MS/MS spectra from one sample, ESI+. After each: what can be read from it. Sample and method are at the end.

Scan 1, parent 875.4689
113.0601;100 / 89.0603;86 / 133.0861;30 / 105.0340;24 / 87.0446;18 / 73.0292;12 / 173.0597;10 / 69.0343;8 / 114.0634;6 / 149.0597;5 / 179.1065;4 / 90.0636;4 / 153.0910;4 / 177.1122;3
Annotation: Fragments with one fitting formula: 89.0603 C4H9O2+, 87.0446 C4H7O2+, 73.0292 C3H5O2+. Elutes at 13.5 min.

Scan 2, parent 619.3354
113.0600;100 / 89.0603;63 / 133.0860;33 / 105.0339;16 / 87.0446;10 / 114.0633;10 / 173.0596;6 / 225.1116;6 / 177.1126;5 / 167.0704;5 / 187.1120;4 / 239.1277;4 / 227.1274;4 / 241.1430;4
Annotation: Fragments with one fitting formula: 89.0603 C4H9O2+, 87.0446 C4H7O2+. Elutes at 13.6 min.

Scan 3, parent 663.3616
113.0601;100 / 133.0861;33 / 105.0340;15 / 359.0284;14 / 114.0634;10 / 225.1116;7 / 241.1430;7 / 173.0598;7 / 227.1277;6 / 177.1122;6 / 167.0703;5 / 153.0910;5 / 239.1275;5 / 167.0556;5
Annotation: Ranked ion formulas (unconfirmed): C32H55O14+ (score 0.18, explains 95%). Elutes at 13.6 min.

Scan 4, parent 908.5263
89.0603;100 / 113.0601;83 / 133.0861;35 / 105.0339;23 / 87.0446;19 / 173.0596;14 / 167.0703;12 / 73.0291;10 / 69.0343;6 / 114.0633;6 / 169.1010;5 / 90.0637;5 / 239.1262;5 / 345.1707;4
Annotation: Fragments with one fitting formula: 89.0603 C4H9O2+, 87.0446 C4H7O2+, 73.0291 C3H5O2+. Elutes at 13.3 min.

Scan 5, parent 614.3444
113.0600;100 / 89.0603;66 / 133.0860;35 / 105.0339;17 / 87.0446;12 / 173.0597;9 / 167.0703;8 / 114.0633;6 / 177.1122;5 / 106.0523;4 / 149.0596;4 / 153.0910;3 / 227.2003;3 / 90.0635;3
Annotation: Fragments with one fitting formula: 89.0603 C4H9O2+, 87.0446 C4H7O2+. Elutes at 13.3 min.

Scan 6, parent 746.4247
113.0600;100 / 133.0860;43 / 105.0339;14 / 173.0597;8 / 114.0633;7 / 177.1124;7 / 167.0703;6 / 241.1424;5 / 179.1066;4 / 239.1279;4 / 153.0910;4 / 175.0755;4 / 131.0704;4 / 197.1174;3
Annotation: Ranked ion formulas (unconfirmed): C44H60NO9+ (score 0.10, explains 92%). Elutes at 13.3 min.

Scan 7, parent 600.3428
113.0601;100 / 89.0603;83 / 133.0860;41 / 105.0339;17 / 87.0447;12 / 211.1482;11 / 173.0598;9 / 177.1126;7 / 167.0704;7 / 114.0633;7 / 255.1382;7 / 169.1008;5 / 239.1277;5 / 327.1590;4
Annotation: Fragments with one fitting formula: 89.0603 C4H9O2+, 87.0447 C4H7O2+. Elutes at 13.6 min.

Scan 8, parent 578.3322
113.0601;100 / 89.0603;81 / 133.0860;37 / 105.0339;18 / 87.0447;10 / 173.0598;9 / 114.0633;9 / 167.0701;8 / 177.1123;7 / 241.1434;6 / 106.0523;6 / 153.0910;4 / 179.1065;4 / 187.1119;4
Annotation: Fragments with one fitting formula: 89.0603 C4H9O2+, 87.0447 C4H7O2+. Ranked ion formulas (unconfirmed): C31H48NO9+ (score 0.25, explains 89%). Elutes at 13.4 min.

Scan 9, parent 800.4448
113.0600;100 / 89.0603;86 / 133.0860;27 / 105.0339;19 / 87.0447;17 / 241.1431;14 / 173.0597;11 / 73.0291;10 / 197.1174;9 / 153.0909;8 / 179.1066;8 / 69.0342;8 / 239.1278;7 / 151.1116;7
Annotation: Fragments with one fitting formula: 89.0603 C4H9O2+, 87.0447 C4H7O2+, 73.0291 C3H5O2+. Elutes at 13.3 min.

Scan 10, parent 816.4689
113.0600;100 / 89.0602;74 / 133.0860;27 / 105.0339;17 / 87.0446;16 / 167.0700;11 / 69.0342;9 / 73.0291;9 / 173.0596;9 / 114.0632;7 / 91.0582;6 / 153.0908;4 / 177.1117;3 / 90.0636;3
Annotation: Fragments with one fitting formula: 89.0602 C4H9O2+, 87.0446 C4H7O2+, 73.0291 C3H5O2+. Elutes at 13.3 min.

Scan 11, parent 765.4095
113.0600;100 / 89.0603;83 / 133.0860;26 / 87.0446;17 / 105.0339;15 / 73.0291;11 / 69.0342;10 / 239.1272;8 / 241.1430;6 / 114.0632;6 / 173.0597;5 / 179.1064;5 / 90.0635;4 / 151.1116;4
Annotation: Fragments with one fitting formula: 89.0603 C4H9O2+, 87.0446 C4H7O2+, 73.0291 C3H5O2+. Elutes at 13.3 min.

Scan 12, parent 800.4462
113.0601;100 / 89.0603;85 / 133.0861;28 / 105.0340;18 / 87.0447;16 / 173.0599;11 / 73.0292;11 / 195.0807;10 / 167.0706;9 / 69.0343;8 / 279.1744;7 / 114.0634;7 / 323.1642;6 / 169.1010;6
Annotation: Fragments with one fitting formula: 89.0603 C4H9O2+, 87.0447 C4H7O2+, 73.0292 C3H5O2+. Elutes at 13.5 min.

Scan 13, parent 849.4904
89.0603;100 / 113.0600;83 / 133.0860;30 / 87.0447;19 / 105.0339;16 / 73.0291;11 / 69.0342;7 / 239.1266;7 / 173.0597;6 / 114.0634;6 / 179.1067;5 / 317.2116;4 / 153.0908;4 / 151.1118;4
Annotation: Fragments with one fitting formula: 89.0603 C4H9O2+, 87.0447 C4H7O2+, 73.0291 C3H5O2+. Elutes at 13.4 min.

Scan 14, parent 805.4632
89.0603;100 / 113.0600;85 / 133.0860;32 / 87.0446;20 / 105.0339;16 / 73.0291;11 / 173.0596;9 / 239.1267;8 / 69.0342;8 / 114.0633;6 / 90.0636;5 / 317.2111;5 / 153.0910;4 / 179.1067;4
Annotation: Fragments with one fitting formula: 89.0603 C4H9O2+, 87.0446 C4H7O2+, 73.0291 C3H5O2+. Elutes at 13.4 min.

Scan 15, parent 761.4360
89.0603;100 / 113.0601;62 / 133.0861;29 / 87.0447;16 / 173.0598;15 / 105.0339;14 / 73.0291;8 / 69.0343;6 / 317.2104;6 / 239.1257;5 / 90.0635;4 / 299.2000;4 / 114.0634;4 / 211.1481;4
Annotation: Fragments with one fitting formula: 89.0603 C4H9O2+, 87.0447 C4H7O2+, 73.0291 C3H5O2+. Elutes at 13.5 min.

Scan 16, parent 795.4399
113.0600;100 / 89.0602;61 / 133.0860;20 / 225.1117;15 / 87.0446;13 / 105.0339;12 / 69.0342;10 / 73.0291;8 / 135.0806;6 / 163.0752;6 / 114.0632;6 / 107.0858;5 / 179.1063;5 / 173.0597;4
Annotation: Fragments with one fitting formula: 89.0602 C4H9O2+, 87.0446 C4H7O2+, 73.0291 C3H5O2+. Elutes at 13.4 min.

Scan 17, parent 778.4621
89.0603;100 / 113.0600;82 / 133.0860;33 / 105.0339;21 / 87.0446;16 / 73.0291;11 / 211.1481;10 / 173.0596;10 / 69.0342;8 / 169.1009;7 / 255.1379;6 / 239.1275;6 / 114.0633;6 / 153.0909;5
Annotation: Fragments with one fitting formula: 89.0603 C4H9O2+, 87.0446 C4H7O2+, 73.0291 C3H5O2+. Elutes at 13.3 min.

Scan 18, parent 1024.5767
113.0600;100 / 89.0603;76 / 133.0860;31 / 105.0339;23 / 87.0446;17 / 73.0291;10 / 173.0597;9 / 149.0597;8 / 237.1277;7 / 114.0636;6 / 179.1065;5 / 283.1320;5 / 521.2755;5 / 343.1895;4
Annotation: Fragments with one fitting formula: 89.0603 C4H9O2+, 87.0446 C4H7O2+, 73.0291 C3H5O2+. Elutes at 13.5 min.

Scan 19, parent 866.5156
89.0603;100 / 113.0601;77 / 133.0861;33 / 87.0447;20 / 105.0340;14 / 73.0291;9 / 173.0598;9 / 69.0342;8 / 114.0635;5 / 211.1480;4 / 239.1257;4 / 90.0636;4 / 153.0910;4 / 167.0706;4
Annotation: Fragments with one fitting formula: 89.0603 C4H9O2+, 87.0447 C4H7O2+, 73.0291 C3H5O2+. Elutes at 13.5 min.

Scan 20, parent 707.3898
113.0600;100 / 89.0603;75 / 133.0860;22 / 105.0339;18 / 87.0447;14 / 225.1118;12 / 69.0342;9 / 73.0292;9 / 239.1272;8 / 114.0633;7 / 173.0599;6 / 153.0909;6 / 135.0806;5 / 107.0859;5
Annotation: Fragments with one fitting formula: 89.0603 C4H9O2+, 87.0447 C4H7O2+, 73.0292 C3H5O2+. Elutes at 13.3 min.

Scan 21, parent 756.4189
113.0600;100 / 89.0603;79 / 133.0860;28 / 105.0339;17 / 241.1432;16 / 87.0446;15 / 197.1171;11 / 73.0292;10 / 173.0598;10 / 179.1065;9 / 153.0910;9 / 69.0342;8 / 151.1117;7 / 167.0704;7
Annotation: Fragments with one fitting formula: 89.0603 C4H9O2+, 87.0446 C4H7O2+, 73.0292 C3H5O2+. Ranked ion formulas (unconfirmed): C38H62NO14+ (score 0.18, explains 96%). Elutes at 13.3 min.

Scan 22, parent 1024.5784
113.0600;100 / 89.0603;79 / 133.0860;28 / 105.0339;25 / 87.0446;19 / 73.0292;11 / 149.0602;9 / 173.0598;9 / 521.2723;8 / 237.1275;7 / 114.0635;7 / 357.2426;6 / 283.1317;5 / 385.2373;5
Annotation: Fragments with one fitting formula: 89.0603 C4H9O2+, 87.0446 C4H7O2+, 73.0292 C3H5O2+. Elutes at 13.3 min.

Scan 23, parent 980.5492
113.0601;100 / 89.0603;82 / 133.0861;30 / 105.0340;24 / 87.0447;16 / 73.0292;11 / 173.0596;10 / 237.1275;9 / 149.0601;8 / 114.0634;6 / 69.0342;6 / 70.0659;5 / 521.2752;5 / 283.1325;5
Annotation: Fragments with one fitting formula: 89.0603 C4H9O2+, 87.0447 C4H7O2+, 73.0292 C3H5O2+, 70.0659 C4H8N+. Elutes at 13.4 min.

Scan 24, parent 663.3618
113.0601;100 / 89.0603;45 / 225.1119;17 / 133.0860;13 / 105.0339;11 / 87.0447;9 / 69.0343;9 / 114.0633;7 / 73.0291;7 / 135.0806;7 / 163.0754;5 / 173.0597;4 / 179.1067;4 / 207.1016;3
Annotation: Fragments with one fitting formula: 89.0603 C4H9O2+, 87.0447 C4H7O2+, 73.0291 C3H5O2+. Ranked ion formulas (unconfirmed): C32H55O14+ (score 0.15, explains 96%). Elutes at 13.6 min.

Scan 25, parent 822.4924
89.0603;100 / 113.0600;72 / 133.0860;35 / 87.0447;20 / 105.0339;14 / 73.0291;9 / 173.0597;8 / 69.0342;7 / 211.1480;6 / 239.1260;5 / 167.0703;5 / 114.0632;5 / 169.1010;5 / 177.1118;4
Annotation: Fragments with one fitting formula: 89.0603 C4H9O2+, 87.0447 C4H7O2+, 73.0291 C3H5O2+. Elutes at 13.4 min.

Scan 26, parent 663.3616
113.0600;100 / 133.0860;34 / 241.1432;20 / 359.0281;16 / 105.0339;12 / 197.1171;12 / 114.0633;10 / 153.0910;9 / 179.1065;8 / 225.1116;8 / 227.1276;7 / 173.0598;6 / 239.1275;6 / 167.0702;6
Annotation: Ranked ion formulas (unconfirmed): C32H55O14+ (score 0.18, explains 95%). Elutes at 13.4 min.

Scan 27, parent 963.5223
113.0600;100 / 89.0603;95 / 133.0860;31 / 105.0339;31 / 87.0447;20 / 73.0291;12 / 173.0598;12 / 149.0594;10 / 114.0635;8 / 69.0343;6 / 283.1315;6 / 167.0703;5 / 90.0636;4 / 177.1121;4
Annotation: Fragments with one fitting formula: 89.0603 C4H9O2+, 87.0447 C4H7O2+, 73.0291 C3H5O2+. Elutes at 13.2 min.

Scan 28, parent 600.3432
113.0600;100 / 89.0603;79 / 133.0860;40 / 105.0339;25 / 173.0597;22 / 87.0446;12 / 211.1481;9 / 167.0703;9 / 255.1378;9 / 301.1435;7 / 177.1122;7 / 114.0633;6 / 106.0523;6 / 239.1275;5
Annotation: Fragments with one fitting formula: 89.0603 C4H9O2+, 87.0446 C4H7O2+. Elutes at 13.3 min.

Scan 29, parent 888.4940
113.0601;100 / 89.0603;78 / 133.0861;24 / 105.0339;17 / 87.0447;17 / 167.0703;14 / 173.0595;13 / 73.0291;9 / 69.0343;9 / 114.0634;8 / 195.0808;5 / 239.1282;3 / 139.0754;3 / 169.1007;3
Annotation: Fragments with one fitting formula: 89.0603 C4H9O2+, 87.0447 C4H7O2+, 73.0291 C3H5O2+. Elutes at 13.5 min.

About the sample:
Source: Theonella swinhoei
MS platform: Q Exactive
This injection: strain: yellow chemotype
Study: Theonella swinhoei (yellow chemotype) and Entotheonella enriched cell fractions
